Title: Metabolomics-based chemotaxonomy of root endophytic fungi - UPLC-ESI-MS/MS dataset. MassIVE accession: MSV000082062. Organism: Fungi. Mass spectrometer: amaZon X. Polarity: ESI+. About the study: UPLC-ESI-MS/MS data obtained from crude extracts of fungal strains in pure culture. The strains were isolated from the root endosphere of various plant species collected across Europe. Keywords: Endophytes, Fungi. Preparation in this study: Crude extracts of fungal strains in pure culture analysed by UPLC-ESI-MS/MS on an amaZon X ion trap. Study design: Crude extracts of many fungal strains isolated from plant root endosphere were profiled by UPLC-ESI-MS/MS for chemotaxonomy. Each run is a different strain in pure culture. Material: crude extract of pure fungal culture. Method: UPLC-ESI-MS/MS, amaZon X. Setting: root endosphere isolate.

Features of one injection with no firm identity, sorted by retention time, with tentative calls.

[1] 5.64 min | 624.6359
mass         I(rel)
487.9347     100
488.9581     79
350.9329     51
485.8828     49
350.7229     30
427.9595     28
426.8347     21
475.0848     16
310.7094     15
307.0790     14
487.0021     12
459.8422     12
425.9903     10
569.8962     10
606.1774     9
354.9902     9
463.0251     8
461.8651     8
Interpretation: Likely inorganic or metal-containing ion. Confidence 0.65.

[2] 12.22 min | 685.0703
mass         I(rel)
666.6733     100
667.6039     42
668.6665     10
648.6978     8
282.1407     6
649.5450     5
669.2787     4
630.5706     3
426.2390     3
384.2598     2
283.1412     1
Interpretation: Likely inorganic or metal-containing ion. Confidence 0.65.
